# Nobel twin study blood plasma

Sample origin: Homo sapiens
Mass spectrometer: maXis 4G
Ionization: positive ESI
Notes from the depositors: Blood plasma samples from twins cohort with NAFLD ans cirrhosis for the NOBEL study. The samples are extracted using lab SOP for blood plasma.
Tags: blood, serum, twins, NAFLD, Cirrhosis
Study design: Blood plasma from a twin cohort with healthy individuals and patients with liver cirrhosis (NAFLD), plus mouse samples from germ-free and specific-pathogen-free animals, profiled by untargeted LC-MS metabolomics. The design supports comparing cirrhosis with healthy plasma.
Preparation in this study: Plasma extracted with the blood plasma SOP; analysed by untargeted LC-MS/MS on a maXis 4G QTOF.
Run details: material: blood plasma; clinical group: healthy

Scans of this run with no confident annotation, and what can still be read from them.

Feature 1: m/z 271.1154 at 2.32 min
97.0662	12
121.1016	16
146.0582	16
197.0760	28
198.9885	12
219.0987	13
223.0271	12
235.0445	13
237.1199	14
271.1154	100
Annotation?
By mass alone: 121.1016 C9H13+.

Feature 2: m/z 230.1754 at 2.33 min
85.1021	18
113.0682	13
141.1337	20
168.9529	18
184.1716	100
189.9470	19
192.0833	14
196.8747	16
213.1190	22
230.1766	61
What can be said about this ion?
Ion formula probably C12H24NO3+.

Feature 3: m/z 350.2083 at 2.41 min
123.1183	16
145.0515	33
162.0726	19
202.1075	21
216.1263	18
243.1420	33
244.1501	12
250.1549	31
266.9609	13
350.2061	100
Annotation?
Unassigned.

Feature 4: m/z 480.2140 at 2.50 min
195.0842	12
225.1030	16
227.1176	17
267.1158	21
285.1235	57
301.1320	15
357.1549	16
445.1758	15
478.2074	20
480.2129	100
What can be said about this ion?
Losses from the precursor: H2O + NH3 to 445.1758.

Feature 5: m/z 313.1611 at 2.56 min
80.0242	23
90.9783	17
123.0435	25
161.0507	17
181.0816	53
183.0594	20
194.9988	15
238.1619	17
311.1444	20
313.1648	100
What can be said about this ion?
By mass alone: 80.0242 C3H2N3+.

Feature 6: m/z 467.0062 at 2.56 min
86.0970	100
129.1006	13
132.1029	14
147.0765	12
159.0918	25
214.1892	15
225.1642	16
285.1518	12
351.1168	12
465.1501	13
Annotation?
By mass alone: 159.0918 C10H11N2+, 147.0765 C5H11N2O3+, 132.1029 C6H14NO2+, 86.0970 C5H12N+.

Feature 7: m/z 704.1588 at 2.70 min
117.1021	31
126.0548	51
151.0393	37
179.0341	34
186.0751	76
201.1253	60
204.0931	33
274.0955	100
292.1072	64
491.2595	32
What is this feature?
By mass alone: 117.1021 C5H13N2O+.

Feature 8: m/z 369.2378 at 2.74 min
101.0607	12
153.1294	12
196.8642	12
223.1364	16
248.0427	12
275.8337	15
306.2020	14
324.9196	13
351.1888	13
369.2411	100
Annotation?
Ion formula probably C19H33N2O5+. A better scan would help confirm this.

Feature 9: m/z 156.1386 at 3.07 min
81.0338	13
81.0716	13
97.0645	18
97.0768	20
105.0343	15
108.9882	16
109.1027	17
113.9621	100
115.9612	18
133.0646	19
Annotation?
Ion formula probably C9H18NO+. Much of the strong signal is not assigned to this ion.

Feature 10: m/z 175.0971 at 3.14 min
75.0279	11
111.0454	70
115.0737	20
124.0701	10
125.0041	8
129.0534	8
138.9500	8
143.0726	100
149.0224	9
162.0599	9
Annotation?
The ion is C8H15O4+. A better scan would help confirm this. Much of the strong signal is not assigned to this ion.

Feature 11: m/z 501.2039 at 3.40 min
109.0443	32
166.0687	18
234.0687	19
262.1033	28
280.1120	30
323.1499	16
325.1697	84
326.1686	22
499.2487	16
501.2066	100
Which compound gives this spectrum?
Ion C26H30FN2O7+, likely [M+H]+ of C26H29FN2O7; structure open. Confidence 0.74.
Peak assignments: 109.0443 C7H6F+; 262.1033 C18H13FN+; 280.1120 C15H17FO4+•; 325.1697 C23H21N2+ loss of C3H9FO7; 501.2066 C26H30FN2O7+ (precursor)
Structure candidates for C26H29FN2O7 [M+H]+, most likely first: CN(C)CCC=C(c1ccc(F)cc1)c1ccc(C#N)cc1COC1OC(C(=O)O)C(O)C(O)C1O (in silico) 11%; none of these 89%

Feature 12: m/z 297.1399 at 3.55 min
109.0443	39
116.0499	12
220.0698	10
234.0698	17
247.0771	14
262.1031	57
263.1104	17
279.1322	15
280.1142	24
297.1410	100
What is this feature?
Tentatively Didesmethyl-citalopram, N#Cc1ccc2c(c1)COC2(CCCN)c1ccc(F)cc1 (C18H17FN2O, [M+H]+). Likely class: Benzene and substituted derivatives. Confidence 0.65.
Peak assignments: 109.0443 C7H6F+ loss of C11H12N2O; 220.0698 C16H9F+•; 262.1031 C18H13FN+ loss of H2O + NH3; 263.1104 C18H14FN+•; 280.1142 C18H15FNO+ loss of NH3; 297.1410 C18H18FN2O+ (precursor)
Structure candidates for C18H17FN2O [M+H]+, most likely first: Didesmethyl-citalopram, N#Cc1ccc2c(c1)COC2(CCCN)c1ccc(F)cc1 65%; [C-]#[N+]c1ccc2c(c1)COC2(CCCN)c1ccc(F)cc1 12%; none of these 23%

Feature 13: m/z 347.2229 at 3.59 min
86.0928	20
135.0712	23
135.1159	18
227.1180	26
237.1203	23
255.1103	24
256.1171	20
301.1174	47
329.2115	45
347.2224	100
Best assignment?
Ion formula probably C21H31O4+. Much of the strong signal is not assigned to this ion.

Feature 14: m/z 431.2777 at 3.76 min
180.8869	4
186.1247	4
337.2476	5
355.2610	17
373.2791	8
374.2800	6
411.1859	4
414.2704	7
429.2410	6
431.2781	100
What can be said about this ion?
Ion formula probably C24H40NaO5+.

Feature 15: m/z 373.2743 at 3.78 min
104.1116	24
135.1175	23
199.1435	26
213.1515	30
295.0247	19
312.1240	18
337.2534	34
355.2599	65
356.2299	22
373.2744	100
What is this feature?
The ion is C24H37O3+. Much of the strong signal is not assigned to this ion.
